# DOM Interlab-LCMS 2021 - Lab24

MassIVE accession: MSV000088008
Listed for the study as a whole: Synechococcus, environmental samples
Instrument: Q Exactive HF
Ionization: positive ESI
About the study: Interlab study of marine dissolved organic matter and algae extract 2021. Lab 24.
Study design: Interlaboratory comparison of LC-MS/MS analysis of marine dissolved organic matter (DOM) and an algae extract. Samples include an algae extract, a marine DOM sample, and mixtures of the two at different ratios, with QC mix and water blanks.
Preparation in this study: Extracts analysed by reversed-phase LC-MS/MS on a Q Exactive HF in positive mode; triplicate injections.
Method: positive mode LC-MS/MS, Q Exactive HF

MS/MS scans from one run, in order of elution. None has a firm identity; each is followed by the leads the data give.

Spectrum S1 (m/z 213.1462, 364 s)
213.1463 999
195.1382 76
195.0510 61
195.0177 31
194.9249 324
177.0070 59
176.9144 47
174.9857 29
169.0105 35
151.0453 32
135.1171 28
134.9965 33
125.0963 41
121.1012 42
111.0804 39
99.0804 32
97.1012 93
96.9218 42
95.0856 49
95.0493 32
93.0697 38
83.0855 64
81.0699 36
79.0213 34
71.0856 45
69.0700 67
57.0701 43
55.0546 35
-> Ion formula C10H22NaO3+; adduct and structure open. Another ion of the same compound would help confirm this.

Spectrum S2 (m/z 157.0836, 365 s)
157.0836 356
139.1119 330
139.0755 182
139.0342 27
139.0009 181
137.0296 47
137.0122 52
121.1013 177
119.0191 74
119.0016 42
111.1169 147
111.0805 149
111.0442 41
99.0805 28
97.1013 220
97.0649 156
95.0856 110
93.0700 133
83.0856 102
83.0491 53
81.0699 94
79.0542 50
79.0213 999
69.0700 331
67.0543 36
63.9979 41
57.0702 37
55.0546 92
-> Ion C6H14NaO3+, likely [M+Na]+ of C6H14O3; structure open. Some main peaks are unassigned, so the spectrum may be mixed.

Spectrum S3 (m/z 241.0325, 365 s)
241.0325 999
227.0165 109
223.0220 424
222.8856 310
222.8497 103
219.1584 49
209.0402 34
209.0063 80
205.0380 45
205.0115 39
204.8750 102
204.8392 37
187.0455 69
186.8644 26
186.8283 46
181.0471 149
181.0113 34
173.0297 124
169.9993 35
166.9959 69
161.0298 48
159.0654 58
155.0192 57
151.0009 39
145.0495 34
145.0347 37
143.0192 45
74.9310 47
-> Losses from the precursor: H2O to 223.0220, CH4O to 209.0063. Fragments with one fitting formula: 145.0495 C6H9O4+.

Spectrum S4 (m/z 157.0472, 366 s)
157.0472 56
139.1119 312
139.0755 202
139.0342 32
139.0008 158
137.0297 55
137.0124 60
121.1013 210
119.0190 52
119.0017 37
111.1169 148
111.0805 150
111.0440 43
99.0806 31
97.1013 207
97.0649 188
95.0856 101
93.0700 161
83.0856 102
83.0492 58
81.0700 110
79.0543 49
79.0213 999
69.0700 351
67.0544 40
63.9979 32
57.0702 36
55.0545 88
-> Best ion formula, uncertain: C5H10NaO4+. Some main peaks are unassigned, so the spectrum may be mixed.

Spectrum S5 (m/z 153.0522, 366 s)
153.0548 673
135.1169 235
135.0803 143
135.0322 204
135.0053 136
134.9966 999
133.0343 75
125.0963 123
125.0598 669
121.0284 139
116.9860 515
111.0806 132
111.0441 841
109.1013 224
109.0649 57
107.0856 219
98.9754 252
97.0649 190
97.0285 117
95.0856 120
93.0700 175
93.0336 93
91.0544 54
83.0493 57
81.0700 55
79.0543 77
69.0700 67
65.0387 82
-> Fragments with one fitting formula: 111.0441 C6H7O2+, 97.0649 C6H9O+, 97.0285 C5H5O2+, 83.0493 C5H7O+, 81.0700 C6H9+, 69.0700 C5H9+.

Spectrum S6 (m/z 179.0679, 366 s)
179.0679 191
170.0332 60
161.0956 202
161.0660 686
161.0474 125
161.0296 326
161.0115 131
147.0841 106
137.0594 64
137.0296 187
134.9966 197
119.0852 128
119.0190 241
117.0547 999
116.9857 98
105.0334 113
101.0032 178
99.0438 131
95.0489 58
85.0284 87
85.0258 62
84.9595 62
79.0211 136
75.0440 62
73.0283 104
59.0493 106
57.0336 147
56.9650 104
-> Fragments with one fitting formula: 119.0852 C9H11+, 117.0547 C5H9O3+, 99.0438 C5H7O2+, 95.0489 C6H7O+, 85.0284 C4H5O2+, 75.0440 C3H7O2+, 73.0283 C3H5O2+, 59.0493 C3H7O+, 57.0336 C3H5O+.

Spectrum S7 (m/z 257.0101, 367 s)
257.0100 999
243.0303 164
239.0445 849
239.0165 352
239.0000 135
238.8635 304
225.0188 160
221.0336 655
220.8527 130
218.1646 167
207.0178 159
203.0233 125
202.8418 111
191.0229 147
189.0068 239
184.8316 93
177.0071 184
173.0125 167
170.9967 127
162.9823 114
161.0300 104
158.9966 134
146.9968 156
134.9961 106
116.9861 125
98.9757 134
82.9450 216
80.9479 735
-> Losses from the precursor: H2O to 239.0000, HCl to 221.0336.

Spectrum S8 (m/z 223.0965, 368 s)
223.0945 108 C12H15O4+ (precursor)
209.0071 21
205.1097 33
205.0749 60
205.0554 21
205.0384 43
204.9688 46
204.8747 76
187.0450 24
186.8644 30
177.1642 21
177.0547 332 C10H9O3+ (loss of C2H6O)
173.0298 78
167.0337 20
164.9206 848
161.0448 83
155.0193 37
149.0234 999 C8H5O3+ (loss of C4H10O)
145.0495 42 C6H9O4+ (loss of C6H6)
139.0391 22
138.9732 20
103.0390 53 C4H7O3+
101.0599 29
79.0212 25
74.9309 72
-> [M+H]+ of C12H14O4, probably Diethyl phthalate, CCOC(=O)c1ccccc1C(=O)OCC. Confidence 0.78.
Candidates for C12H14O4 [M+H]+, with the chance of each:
- 0.78 Diethyl phthalate, CCOC(=O)c1ccccc1C(=O)OCC
- 0.22 none of these

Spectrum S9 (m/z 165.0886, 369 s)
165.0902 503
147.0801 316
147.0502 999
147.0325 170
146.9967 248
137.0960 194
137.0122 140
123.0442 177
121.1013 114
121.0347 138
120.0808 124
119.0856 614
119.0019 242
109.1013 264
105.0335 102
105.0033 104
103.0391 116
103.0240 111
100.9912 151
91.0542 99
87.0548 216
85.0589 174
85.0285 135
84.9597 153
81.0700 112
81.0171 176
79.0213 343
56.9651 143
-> Fragments with one fitting formula: 120.0808 C8H10N+, 109.1013 C8H13+, 103.0391 C4H7O3+, 91.0542 C7H7+, 85.0285 C4H5O2+, 81.0700 C6H9+.

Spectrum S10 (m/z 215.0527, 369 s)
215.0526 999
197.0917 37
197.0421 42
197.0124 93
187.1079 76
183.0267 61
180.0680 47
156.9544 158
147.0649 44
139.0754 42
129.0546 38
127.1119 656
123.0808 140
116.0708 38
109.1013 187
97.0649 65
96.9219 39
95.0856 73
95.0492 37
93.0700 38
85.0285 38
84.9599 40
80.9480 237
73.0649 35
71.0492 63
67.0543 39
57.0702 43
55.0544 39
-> Best ion formula, uncertain: C7H12NaO6+.

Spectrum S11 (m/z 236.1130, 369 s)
236.1124 314 C9H18NO6+ (precursor)
218.8957 104
218.1025 262 C9H16NO5+ (loss of H2O)
204.1228 59
204.0868 359 C8H14NO5+ (loss of CH4O)
186.0762 382 C8H12NO4+ (loss of CH6O2)
180.1104 75
176.0923 75 C7H14NO4+ (loss of C2H4O2)
168.0656 339 C8H10NO3+ (loss of CH8O3)
159.0654 162 C7H11O4+ (loss of C2H7NO2)
158.0817 62 C7H12NO3+ (loss of C2H6O3)
150.0556 46 C8H8NO2+ (loss of CH10O4)
144.1021 121 C7H14NO2+ (loss of C2H4O4)
144.0656 338 C6H10NO3+ (loss of C3H8O3)
141.0549 51 C7H9O3+ (loss of C2H9NO3)
138.0551 999 C7H8NO2+ (loss of C2H10O4)
126.0550 461 C6H8NO2+
116.0709 115 C5H10NO2+
103.0389 47 C4H7O3+
100.1122 73 C6H14N+
98.0601 108 C5H8NO+
96.0444 86 C5H6NO+
85.0286 53 C4H5O2+
84.0445 139 C4H6NO+
80.9479 55
66.9772 43
59.0371 59
59.0357 67
-> [M+H]+ of C9H17NO6; a weak lead is Methyl 2-acetamido-2-deoxy-glucopyranoside, COC1OC(CO)C(O)C(O)C1NC(C)=O or something close to it. Likely class: Organooxygen compounds. Confidence 0.60.
Candidates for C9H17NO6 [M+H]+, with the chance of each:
- 0.13 COC1C(O)C(CO)OC(O)C1NC(C)=O
- 0.10 Methyl 2-acetamido-2-deoxy-glucopyranoside, COC1OC(CO)C(O)C(O)C1NC(C)=O
- 0.77 none of these

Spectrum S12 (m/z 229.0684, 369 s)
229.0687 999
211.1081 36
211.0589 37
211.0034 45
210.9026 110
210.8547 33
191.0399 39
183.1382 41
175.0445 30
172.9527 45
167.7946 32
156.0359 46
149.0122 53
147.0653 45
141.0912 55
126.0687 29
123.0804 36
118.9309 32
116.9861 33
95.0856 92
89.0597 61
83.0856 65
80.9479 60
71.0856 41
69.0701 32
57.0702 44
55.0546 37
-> Best ion formula, uncertain: C8H14NaO6+.

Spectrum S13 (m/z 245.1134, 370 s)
245.1140 999 C10H17N2O5+ (precursor)
230.0900 106 C9H14N2O5+•
228.1268 6
227.1030 13 C10H15N2O4+ (loss of H2O)
227.0529 7
227.0174 17
226.8793 26
220.1149 6
220.1048 9
213.0374 11
209.0917 24 C10H13N2O3+ (loss of 2 H2O)
207.0183 9
199.1085 10 C9H15N2O3+ (loss of CH2O2)
197.0924 14 C9H13N2O3+ (loss of CH4O2)
187.0582 14
186.1001 122
184.0616 6
177.0071 9
170.0816 6 C8H12NO3+ (loss of C2H5NO2)
165.0913 6
164.9210 12
151.0872 6 C8H11N2O+ (loss of C2H6O4)
133.0494 7 C5H9O4+
115.0391 26 C5H7O3+
87.0443 8 C4H7O2+
80.9479 95
72.0809 39 C4H10N+
70.0654 6 C4H8N+
-> [M+H]+ of C10H16N2O5, probably palythine, COC1C(=N)CC(O)(CO)CC1=NCC(=O)O. Likely class: Carboxylic acids and derivatives. Confidence 0.83.
Candidates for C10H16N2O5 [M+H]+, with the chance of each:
- 0.83 palythine, COC1C(=N)CC(O)(CO)CC1=NCC(=O)O
- 0.17 none of these

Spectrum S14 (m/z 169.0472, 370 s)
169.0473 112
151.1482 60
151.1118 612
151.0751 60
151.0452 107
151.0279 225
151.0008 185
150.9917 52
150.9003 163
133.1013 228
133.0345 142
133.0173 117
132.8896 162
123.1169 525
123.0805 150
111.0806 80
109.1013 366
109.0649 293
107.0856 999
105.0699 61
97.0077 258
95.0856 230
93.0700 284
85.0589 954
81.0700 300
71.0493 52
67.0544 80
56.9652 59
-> Best ion formula, uncertain: C6H10NaO4+. Some main peaks are unassigned, so the spectrum may be mixed.

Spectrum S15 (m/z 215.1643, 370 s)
197.0256 70
197.0130 97
187.1080 81
179.0236 60
175.0442 51
161.0126 51
156.9544 248
156.0656 38
155.0813 41
147.0648 49
135.0506 40
130.9698 38
129.0544 45 C6H9O3+ (loss of C6H14)
127.1119 999 C8H15O+ (loss of C4H8O2)
123.0804 235
121.1016 40
121.0648 46
111.0441 67 C6H7O2+
109.1014 251 C8H13+
105.0208 38
97.0649 92 C6H9O+
96.9221 45
89.0596 44
80.9479 301
73.0648 66 C4H9O+
71.0492 71 C4H7O+
69.0700 71 C5H9+
57.0701 45 C4H9+
-> Best ion formula, uncertain: C12H23O3+. Confidence 0.59.
